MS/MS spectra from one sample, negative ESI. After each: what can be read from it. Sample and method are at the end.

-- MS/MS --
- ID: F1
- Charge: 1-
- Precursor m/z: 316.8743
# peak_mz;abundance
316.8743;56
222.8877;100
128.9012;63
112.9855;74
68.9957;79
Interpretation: Reads as inorganic or metal-containing ion. RT = 1.3 min CE 57.

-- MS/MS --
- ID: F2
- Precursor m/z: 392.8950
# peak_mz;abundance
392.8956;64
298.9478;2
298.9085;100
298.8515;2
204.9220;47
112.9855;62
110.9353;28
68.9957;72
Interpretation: Reads as inorganic or metal-containing ion. RT = 1.3 min CE 57.

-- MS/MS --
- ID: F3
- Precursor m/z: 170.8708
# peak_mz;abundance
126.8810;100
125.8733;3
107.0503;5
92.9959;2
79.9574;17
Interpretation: Reads as inorganic or metal-containing ion. RT = 1.4 min CE 57.

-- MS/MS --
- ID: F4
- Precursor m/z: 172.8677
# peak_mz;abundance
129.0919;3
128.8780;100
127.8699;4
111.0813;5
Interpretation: Reads as inorganic or metal-containing ion. RT = 1.4 min CE 57.

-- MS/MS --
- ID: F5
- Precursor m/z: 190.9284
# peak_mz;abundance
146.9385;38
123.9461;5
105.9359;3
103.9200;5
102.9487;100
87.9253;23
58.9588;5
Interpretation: Reads as inorganic or metal-containing ion. RT = 1.4 min CE 57.

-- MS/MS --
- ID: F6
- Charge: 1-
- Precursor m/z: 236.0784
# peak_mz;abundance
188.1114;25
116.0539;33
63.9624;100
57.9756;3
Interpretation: Ion formula probably C9H18NO2S2-. RT = 1.4 min CE 57.
Ranked candidates for C9H19NO2S2 [M-H]-: 14% CCCCN(CCCC)C(=S)S(=O)O (in silico); 86% not listed
Peak assignments: 188.1114 C9H18NOS- (OS lost); 116.0539 C5H10NS-

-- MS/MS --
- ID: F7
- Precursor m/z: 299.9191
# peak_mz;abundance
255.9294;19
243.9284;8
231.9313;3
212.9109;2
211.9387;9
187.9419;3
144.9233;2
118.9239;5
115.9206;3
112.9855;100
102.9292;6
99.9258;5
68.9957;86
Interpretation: Reads as inorganic or metal-containing ion. RT = 1.3 min CE 57.

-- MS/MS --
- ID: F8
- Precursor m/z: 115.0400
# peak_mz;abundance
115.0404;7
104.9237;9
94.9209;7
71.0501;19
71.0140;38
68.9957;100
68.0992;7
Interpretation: Ion formula probably C5H7O3-. Much of the strong signal is not assigned to this ion. The spectrum may be mixed. RT = 1.4 min CE 57.

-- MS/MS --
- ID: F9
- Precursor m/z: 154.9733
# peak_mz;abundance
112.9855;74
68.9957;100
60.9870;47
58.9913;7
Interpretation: Reads as inorganic or metal-containing ion. This scan alone may not settle the call. RT = 1.3 min CE 57.

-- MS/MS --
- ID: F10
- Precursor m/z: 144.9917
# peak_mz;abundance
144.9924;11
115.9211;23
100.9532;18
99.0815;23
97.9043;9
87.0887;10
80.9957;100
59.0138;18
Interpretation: Ion C3HF4O2-, likely [M-H]- of C3H2F4O2; structure open. RT = 1.3 min CE 57.
Ranked candidates for C3H2F4O2 [M-H]-: 34% Flupropanate, O=C(O)C(F)(F)C(F)F; 27% 2,3,3,3-tetrafluoropropanoic acid, O=C(O)C(F)C(F)(F)F; 39% not listed
Peak assignments: 144.9924 C3HF4O2- (precursor); 80.9957 C2F3- (CHFO2 lost)

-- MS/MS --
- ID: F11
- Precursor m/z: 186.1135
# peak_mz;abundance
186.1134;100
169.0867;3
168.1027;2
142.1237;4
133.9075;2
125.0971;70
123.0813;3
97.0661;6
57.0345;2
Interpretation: [M-H]- of C9H17NO3; best candidate, uncertain: 9-amino-9-oxononanoic acid, NC(=O)CCCCCCCC(=O)O. RT = 1.4 min CE 57.
Ranked candidates for C9H17NO3 [M-H]-: 60% 9-amino-9-oxononanoic acid, NC(=O)CCCCCCCC(=O)O; 4% 8-amino-2-methyl-8-oxooctanoic acid, CC(CCCCCC(N)=O)C(=O)O; 36% not listed
Peak assignments: 186.1134 C9H16NO3- (precursor); 169.0867 C9H13O3- (NH3 lost); 142.1237 C8H16NO- (CO2 lost); 125.0971 C8H13O- (CH3NO2 lost); 123.0813 C8H11O- (CH5NO2 lost); 97.0661 C6H9O- (C3H7NO2 lost)

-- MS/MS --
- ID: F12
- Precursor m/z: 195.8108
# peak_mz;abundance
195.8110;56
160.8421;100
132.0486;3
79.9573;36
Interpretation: Reads as inorganic or metal-containing ion. RT = 1.4 min CE 57.

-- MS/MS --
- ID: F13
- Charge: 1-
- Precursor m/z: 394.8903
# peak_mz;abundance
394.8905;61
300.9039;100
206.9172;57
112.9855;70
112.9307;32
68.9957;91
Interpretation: Reads as inorganic or metal-containing ion. RT = 1.3 min CE 57.

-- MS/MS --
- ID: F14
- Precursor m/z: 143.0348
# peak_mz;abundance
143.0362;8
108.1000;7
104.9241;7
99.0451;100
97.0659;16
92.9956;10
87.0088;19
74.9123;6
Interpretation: Ion C6H7O4-, likely [M-H]- of C6H8O4; structure open. This scan alone may not settle the call. RT = 1.4 min CE 57.
Ranked candidates for C6H8O4 [M-H]-: 25% 3-Methylglutaconic acid, CC(=CC(=O)O)CC(=O)O; 7% Lactide, CC1OC(=O)C(C)OC1=O; 7% Dihydromuconic acid, O=C(O)CC=CCC(=O)O; 5% 1,1-Cyclobutanedicarboxylic acid, O=C(O)C1(C(=O)O)CCC1; 56% not listed
Peak assignments: 143.0362 C6H7O4- (precursor); 99.0451 C5H7O2- (CO2 lost); 87.0088 C3H3O3- (C3H4O lost)

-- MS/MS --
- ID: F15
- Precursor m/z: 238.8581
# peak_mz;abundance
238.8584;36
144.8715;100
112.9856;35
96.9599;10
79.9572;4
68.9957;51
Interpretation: Reads as inorganic or metal-containing ion. RT = 1.3 min CE 57.

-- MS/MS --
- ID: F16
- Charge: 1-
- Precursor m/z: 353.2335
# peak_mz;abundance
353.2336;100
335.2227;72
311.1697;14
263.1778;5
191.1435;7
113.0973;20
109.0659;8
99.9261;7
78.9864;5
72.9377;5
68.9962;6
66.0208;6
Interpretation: Ion C20H33O5-, likely [M-H]- of C20H34O5; structure open. RT = 1.3 min CE 57.
Ranked candidates for C20H34O5 [M-H]-: 30% 13,14-dihydro-15-keto Prostaglandin E1, CCCCCC(=O)CCC1C(O)CC(=O)C1CCCCCCC(=O)O; 6% Prostaglandin H1, CCCCCC(O)C=CC1C2CC(OO2)C1CCCCCCC(=O)O; 5% CCCCCC1(O)CCC2C(CC(=O)C2CCCCCCC(=O)O)O1; 3% CCCCCC(O)C=CC1CCC(=O)C1CCCCCC(O)C(=O)O; 56% not listed
Peak assignments: 353.2336 C20H33O5- (precursor); 335.2227 C20H31O4- (H2O lost); 191.1435 C13H19O-; 113.0973 C7H13O-; 109.0659 C7H9O-

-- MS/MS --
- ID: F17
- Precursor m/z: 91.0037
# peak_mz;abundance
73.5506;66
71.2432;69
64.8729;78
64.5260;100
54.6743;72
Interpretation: Ion formula probably C2H3O4-. This scan alone may not settle the call. Much of the strong signal is not assigned to this ion. RT = 1.4 min CE 57.

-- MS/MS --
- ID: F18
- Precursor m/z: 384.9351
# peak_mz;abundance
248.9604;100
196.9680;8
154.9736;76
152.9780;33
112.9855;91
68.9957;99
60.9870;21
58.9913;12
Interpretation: Reads as inorganic or metal-containing ion. RT = 1.3 min CE 57.

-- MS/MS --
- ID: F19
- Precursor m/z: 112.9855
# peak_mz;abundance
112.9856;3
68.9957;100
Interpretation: [M-H]- of C2HF3O2; best candidate, uncertain: Trifluoroacetic acid, O=C(O)C(F)(F)F. Likely class: Carboxylic acids and derivatives. RT = 1.3 min CE 57.
Ranked candidates for C2HF3O2 [M-H]-: 56% Trifluoroacetic acid, O=C(O)C(F)(F)F; 9% 2,2-difluoro-2-hydroxyacetyl fluoride, O=C(F)C(O)(F)F; 4% 3,3,4-trifluorodioxetane, FC1OOC1(F)F; 31% not listed
Peak assignments: 112.9856 C2F3O2- (precursor); 68.9957 CF3- (CO2 lost)

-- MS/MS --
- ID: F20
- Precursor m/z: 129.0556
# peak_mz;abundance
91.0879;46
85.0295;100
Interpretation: Ion formula C6H9O3-; adduct and structure open. This scan alone may not settle the call. The spectrum may be mixed. RT = 1.4 min CE 57.
Peak assignments: 85.0295 C4H5O2- (C2H4O lost)

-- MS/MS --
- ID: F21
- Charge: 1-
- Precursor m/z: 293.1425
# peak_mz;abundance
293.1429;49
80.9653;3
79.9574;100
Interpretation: Ion C13H25O5S-, likely [M-H]- of C13H26O5S; structure open. RT = 1.3 min CE 57.
Ranked candidates for C13H26O5S [M-H]-: 22% 1-methoxy-1-oxododecane-2-sulfonic acid, CCCCCCCCCCC(C(=O)OC)S(=O)(=O)O; 9% 12-methoxy-12-oxododecane-4-sulfonic acid, CCCC(CCCCCCCC(=O)OC)S(=O)(=O)O; 4% 12-methoxy-12-oxododecane-5-sulfonic acid, CCCCC(CCCCCCC(=O)OC)S(=O)(=O)O; 3% CCCCOC1OC(CS(=O)(=O)O)C(C)C(C)C1C; 62% not listed

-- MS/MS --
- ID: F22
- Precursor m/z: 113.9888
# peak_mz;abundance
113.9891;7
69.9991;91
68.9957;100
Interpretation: [M-H]- of C2HF3O2; best candidate, uncertain: Trifluoroacetic acid, O=C(O)C(F)(F)F. Likely class: Carboxylic acids and derivatives. The selected precursor is its M+1 isotope peak. RT = 1.3 min CE 57.

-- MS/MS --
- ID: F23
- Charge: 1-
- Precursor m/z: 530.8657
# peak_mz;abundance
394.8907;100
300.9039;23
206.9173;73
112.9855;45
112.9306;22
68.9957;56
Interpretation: Reads as inorganic or metal-containing ion. RT = 1.3 min CE 57.

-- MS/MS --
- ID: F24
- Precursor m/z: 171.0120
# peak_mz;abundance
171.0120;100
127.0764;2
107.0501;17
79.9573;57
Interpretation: [M-H]- of C7H8O3S, probably p-Toluenesulfonic acid, Cc1ccc(S(=O)(=O)O)cc1. Likely class: Benzene and substituted derivatives. RT = 1.4 min CE 57.
Ranked candidates for C7H8O3S [M-H]-: 88% p-Toluenesulfonic acid, Cc1ccc(S(=O)(=O)O)cc1; 5% 2-Methylbenzenesulfonic acid, Cc1ccccc1S(=O)(=O)O; 7% not listed
Peak assignments: 171.0120 C7H7O3S- (precursor); 107.0501 C7H7O- (O2S lost)

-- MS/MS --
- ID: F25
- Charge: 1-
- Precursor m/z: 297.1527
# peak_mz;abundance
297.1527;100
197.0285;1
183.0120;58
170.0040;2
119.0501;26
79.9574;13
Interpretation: [M-H]- of C16H26O3S; a weak lead is 4-decan-3-ylbenzenesulfonic acid, CCCCCCCC(CC)c1ccc(S(=O)(=O)O)cc1 or something close to it. Likely class: Benzene and substituted derivatives. RT = 1.3 min CE 57.
Ranked candidates for C16H26O3S [M-H]-: 26% 4-decan-3-ylbenzenesulfonic acid, CCCCCCCC(CC)c1ccc(S(=O)(=O)O)cc1; 13% 4-decan-5-ylbenzenesulfonic acid, CCCCCC(CCCC)c1ccc(S(=O)(=O)O)cc1; 10% C10-LAS, CCCCCCC(CCC)c1ccc(S(=O)(=O)O)cc1; 9% 4-decan-2-ylbenzenesulfonic acid, CCCCCCCCC(C)c1ccc(S(=O)(=O)O)cc1; 42% not listed
Peak assignments: 297.1527 C16H25O3S- (precursor); 183.0120 C8H7O3S-; 119.0501 C8H7O-

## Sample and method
Sample origin: Homo sapiens; Rickettsia parkeri
Acquired on: Thermo Q Exactive HF hybrid Orbitrap
Sample metadata: time: 4 days; material: A549 cells; treatment: Rickettsia parkeri infection; strain: A549; genotype: Rickettsia parkeri & human
Project: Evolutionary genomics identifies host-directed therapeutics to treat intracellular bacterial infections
